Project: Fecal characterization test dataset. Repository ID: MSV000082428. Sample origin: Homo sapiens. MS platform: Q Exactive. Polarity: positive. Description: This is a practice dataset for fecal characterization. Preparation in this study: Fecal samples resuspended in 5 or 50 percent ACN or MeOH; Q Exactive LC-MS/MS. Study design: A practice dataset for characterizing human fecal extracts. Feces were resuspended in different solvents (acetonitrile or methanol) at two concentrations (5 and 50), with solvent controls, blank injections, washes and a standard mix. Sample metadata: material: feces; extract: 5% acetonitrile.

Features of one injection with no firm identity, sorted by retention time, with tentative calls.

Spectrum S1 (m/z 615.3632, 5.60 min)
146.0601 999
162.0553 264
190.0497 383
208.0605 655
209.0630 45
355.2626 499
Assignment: Ion formula probably C34H51N2O8+. Class: Steroids and steroid derivatives. (p = 0.65).
Annotated peaks: 355.2626 C24H35O2+; 208.0605 C10H10NO4+; 190.0497 C10H8NO3+; 162.0553 C9H8NO2+; 146.0601 C9H8NO+

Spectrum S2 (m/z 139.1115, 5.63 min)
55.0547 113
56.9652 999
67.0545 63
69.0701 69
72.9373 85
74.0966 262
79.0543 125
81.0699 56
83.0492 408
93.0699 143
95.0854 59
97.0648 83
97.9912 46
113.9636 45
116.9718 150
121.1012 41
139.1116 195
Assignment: Likely formula C9H14O ([M+H]+, ion C9H15O+). Much of the strong signal is not assigned to this ion.

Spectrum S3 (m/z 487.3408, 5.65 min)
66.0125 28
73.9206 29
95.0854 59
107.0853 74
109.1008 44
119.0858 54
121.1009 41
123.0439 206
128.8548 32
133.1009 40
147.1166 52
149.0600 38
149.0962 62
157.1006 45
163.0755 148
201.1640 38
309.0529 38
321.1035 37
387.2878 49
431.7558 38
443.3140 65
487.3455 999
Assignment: Formula candidates: C30H47O5+ (score 0.79, explains 80%). Assuming C30H47O5+: peaks explained: 443.3140 C28H43O4+, 387.2878 C25H39O3+, 201.1640 C15H21+, 163.0755 C10H11O2+, 157.1006 C12H13+, 149.0962 C10H13O+, 149.0600 C9H9O2+, 147.1166 C11H15+, 133.1009 C10H13+, 123.0439 C7H7O2+, 121.1009 C9H13+, 119.0858 C9H11+, 109.1008 C8H13+, 107.0853 C8H11+, 95.0854 C7H11+.

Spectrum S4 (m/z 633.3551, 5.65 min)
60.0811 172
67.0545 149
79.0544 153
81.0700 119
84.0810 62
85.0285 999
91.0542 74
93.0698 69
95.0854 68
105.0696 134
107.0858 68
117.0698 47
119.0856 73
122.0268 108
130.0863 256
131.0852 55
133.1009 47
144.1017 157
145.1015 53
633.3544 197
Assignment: Formula candidates: C34H53N2O7S+ (score 0.25, explains 100%). By mass alone: 145.1015 C11H13+, 144.1017 C7H14NO2+, 131.0852 C10H11+, 130.0863 C6H12NO2+, 119.0856 C9H11+, 107.0858 C8H11+, 105.0696 C8H9+, 95.0854 C7H11+, 93.0698 C7H9+, 91.0542 C7H7+, 85.0285 C4H5O2+, 84.0810 C5H10N+, 81.0700 C6H9+, 79.0544 C6H7+, 67.0545 C5H7+, 60.0811 C3H10N+.

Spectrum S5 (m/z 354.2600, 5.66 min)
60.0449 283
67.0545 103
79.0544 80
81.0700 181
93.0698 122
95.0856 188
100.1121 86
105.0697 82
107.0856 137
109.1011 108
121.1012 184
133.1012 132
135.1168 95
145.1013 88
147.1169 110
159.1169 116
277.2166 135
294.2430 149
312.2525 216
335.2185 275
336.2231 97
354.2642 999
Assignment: By mass alone: 147.1169 C11H15+, 145.1013 C11H13+, 135.1168 C10H15+, 133.1012 C10H13+, 121.1012 C9H13+, 109.1011 C8H13+, 107.0856 C8H11+, 105.0697 C8H9+, 100.1121 C6H14N+, 95.0856 C7H11+, 93.0698 C7H9+, 81.0700 C6H9+, 79.0544 C6H7+, 67.0545 C5H7+, 60.0449 C2H6NO+.

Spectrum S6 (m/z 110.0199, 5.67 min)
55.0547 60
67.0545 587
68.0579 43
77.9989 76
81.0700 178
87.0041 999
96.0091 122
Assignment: Unknown.

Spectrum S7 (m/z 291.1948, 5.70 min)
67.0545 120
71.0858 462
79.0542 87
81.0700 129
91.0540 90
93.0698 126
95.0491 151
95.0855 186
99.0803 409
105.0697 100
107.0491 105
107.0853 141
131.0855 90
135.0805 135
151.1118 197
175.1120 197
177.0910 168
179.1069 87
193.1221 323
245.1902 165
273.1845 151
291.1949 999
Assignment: Tentatively the lipid FA 18:4;O2 (C18H28O4, [M+H-H2O]+). (p = 0.53).
Annotated peaks: 291.1949 C18H27O3+ (precursor); 273.1845 C18H25O2+ loss of H2O; 245.1902 C17H25O+ loss of CH2O2; 193.1221 C12H17O2+ loss of C6H10O; 179.1069 C11H15O2+ loss of C7H12O; 177.0910 C11H13O2+ loss of C7H14O; 175.1120 C12H15O+ loss of C6H12O2; 151.1118 C10H15O+ loss of C8H12O2; 135.0805 C9H11O+ loss of C9H16O2; 131.0855 C10H11+ loss of C8H16O3; 107.0853 C8H11+ loss of C10H16O3; 107.0491 C7H7O+ loss of C11H20O2; 105.0697 C8H9+ loss of C10H18O3; 99.0803 C6H11O+ loss of C12H16O2; 95.0855 C7H11+ loss of C11H16O3; 95.0491 C6H7O+ loss of C12H20O2; 93.0698 C7H9+ loss of C11H18O3; 91.0540 C7H7+; 81.0700 C6H9+; 79.0542 C6H7+; 71.0858 C5H11+; 67.0545 C5H7+

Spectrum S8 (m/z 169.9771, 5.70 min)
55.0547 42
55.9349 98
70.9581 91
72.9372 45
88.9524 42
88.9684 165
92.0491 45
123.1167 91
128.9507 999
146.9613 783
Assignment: Likely inorganic or metal-containing ion. (p = 0.80)

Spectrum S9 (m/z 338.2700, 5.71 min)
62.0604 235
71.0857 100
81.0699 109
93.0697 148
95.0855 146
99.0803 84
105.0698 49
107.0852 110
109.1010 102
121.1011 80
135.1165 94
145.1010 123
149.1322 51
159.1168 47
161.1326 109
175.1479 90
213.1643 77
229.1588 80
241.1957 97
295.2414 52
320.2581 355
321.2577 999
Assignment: By mass alone: 161.1326 C12H17+, 149.1322 C11H17+, 135.1165 C10H15+, 121.1011 C9H13+, 109.1010 C8H13+, 107.0852 C8H11+, 99.0803 C6H11O+, 95.0855 C7H11+, 93.0697 C7H9+, 81.0699 C6H9+, 71.0857 C5H11+, 62.0604 C2H8NO+.

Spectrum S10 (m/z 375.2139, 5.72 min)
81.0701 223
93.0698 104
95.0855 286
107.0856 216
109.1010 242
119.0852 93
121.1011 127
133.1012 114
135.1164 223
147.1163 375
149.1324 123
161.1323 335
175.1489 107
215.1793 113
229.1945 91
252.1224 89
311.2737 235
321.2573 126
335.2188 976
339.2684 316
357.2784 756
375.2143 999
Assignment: Ion formula probably C20H32NaO5+. (p = 0.84).
Ranked candidates for C20H32O5 [M+Na]+: Thromboxane A2, CCCCCC(O)C=CC1OC2CC(O2)C1CC=CCCCC(=O)O (11%); none of these (89%)
Annotated peaks: 375.2143 C20H32NaO5+ (precursor); 229.1945 C17H25+ loss of C3H7NaO5; 215.1793 C16H23+ loss of C4H9NaO5; 175.1489 C13H19+; 161.1323 C12H17+; 149.1324 C11H17+; 147.1163 C11H15+; 135.1164 C10H15+; 133.1012 C10H13+; 121.1011 C9H13+; 119.0852 C9H11+; 109.1010 C8H13+; 107.0856 C8H11+; 95.0855 C7H11+; 93.0698 C7H9+; 81.0701 C6H9+

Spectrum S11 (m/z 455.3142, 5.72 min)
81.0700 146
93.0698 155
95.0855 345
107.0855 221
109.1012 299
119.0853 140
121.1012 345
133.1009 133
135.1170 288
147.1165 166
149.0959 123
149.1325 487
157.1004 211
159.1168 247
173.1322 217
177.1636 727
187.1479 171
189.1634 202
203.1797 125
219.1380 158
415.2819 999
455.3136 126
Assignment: Ion formula probably C29H43O4+. (p = 0.72).
Annotated peaks: 455.3136 C29H43O4+ (precursor); 219.1380 C14H19O2+; 203.1797 C15H23+; 189.1634 C14H21+; 187.1479 C14H19+; 177.1636 C13H21+; 173.1322 C13H17+; 159.1168 C12H15+; 157.1004 C12H13+; 149.1325 C11H17+; 149.0959 C10H13O+; 147.1165 C11H15+; 135.1170 C10H15+; 133.1009 C10H13+; 121.1012 C9H13+; 119.0853 C9H11+; 109.1012 C8H13+; 107.0855 C8H11+; 95.0855 C7H11+; 93.0698 C7H9+; 81.0700 C6H9+

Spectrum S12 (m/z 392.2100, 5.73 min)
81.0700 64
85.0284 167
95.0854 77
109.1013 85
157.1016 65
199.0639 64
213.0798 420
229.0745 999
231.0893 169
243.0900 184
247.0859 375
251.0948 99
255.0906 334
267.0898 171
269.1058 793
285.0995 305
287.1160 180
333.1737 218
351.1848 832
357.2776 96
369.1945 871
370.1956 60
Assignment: Probably not a sample metabolite as such: iron adduct ion, FeC18H37N2O2Na+. (p = 0.63)

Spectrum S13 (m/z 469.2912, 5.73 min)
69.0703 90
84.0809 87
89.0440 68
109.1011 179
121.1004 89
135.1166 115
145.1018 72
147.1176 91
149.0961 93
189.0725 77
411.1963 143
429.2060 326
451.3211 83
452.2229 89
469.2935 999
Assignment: By mass alone: 149.0961 C10H13O+, 145.1018 C11H13+, 135.1166 C10H15+, 109.1011 C8H13+, 84.0809 C5H10N+, 69.0703 C5H9+.

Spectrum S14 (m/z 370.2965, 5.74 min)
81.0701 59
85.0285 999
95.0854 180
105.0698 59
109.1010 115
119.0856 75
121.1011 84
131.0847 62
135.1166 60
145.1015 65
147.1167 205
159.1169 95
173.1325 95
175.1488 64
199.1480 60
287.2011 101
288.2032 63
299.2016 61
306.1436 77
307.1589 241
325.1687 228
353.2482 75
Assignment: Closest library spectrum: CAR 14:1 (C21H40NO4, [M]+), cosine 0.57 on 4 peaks; too weak to name it. By mass alone: 159.1169 C12H15+, 147.1167 C11H15+, 145.1015 C11H13+, 135.1166 C10H15+, 121.1011 C9H13+, 119.0856 C9H11+, 109.1010 C8H13+, 105.0698 C8H9+, 95.0854 C7H11+, 85.0285 C4H5O2+, 81.0701 C6H9+.

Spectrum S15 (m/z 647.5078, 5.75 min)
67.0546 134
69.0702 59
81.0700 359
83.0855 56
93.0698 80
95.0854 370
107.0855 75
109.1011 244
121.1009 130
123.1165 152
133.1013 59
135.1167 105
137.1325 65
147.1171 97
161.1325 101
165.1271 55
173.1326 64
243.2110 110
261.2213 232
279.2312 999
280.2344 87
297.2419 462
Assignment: Formula candidates: C36H71O9+ (score 0.86, explains 96%). The first would be C36H70O9 as [M+H]+. Assuming C36H71O9+: fragments: 297.2419 C18H33O3+, 279.2312 C18H31O2+, 261.2213 C18H29O+, 243.2110 C18H27+, 173.1326 C13H17+, 165.1271 C11H17O+, 161.1325 C12H17+, 147.1171 C11H15+, 137.1325 C10H17+, 135.1167 C10H15+, 133.1013 C10H13+, 123.1165 C9H15+, 121.1009 C9H13+, 109.1011 C8H13+, 107.0855 C8H11+, 95.0854 C7H11+, 93.0698 C7H9+, 83.0855 C6H11+, 81.0700 C6H9+, 69.0702 C5H9+, 67.0546 C5H7+.
